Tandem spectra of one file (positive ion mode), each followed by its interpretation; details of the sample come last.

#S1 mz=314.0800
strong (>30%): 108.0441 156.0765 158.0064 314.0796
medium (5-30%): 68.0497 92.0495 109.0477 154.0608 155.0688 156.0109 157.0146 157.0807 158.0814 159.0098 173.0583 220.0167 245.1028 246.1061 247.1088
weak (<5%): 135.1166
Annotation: Formula candidates: C12H16N3O5S+ (score 0.51, explains 81%). If right, neutral C12H15N3O5S, [M+H]+. If C12H16N3O5S+: fragment formulas: 220.0167 C9H6N3O2S+, 156.0765 C6H10N3O2+, 156.0109 C6H6NO2S+, 154.0608 C6H8N3O2+, 135.1166 C10H15+, 108.0441 C6H6NO+, 92.0495 C6H6N+, 68.0497 C4H6N+. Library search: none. Elutes at 219 s.

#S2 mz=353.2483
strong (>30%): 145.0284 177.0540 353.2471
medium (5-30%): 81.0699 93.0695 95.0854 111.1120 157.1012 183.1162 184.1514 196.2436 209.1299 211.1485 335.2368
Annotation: Tentative composition C24H33O2+. A better scan would help confirm this. Elutes at 220 s.

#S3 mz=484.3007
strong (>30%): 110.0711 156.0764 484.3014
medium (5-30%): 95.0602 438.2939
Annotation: Likely formula C24H41N3O7 ([M+H]+, ion C24H42N3O7+). Class: Carboxylic acids and derivatives. A better scan would help confirm this. (p = 0.75). Elutes at 219 s.
Peaks: 95.0602 C5H7N2+; 110.0711 C5H8N3+; 156.0764 C6H10N3O2+; 438.2939 C23H40N3O5+ loss of CH2O2; 484.3014 C24H42N3O7+ (precursor)

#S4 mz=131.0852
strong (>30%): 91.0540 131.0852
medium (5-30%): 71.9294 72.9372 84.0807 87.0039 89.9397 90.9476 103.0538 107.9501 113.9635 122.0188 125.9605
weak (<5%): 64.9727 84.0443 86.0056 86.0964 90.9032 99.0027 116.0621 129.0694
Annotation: Precursor loses C2H4 to 103.0538. Fragments with one fitting formula: 129.0694 C10H9+, 103.0538 C8H7+, 91.0540 C7H7+. No confident formula. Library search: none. Elutes at 223 s.

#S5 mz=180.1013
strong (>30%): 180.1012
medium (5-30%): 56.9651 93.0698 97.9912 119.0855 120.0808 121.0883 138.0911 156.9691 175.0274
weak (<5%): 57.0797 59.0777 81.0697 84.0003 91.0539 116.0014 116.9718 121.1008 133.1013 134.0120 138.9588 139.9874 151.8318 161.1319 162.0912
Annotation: Ion formula C10H14NO2+; adduct and structure open. Elutes at 223 s.

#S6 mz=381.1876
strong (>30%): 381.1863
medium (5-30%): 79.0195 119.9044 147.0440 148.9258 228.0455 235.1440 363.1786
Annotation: Tentative composition C18H30NaO7+. A better scan would help confirm this. Elutes at 224 s.

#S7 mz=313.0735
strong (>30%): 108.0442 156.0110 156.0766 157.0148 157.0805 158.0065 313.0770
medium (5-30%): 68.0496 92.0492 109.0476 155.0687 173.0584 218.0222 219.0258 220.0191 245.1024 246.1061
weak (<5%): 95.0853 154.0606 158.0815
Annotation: Fragments with one fitting formula: 92.0492 C6H6N+, 68.0496 C4H6N+. No confident formula. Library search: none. Elutes at 220 s.

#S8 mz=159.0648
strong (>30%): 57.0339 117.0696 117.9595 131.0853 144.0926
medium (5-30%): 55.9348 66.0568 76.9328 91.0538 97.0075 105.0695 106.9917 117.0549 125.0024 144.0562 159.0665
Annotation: Tentative composition C7H11O4+. A better scan would help confirm this. Elutes at 222 s.

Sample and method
Species: Mus musculus
Mass spectrometer: Q Exactive
Study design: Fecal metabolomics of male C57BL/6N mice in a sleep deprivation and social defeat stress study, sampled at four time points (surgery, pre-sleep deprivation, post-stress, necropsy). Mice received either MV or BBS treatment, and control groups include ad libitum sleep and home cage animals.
This injection: treatment: BBS (control); strain: C57BL/6N; method: C18 reverse phase, positive mode, Q Exactive; material: stool; sleep: ad libitum; time: necropsy; latitude and longitude as deposited: 42.06 N, 87.67 W; extract: methanol-water (1:1)
Project: ONR Primary - Stool
Keywords: sleep, GNPS, ONR, Stool, Metabolomics
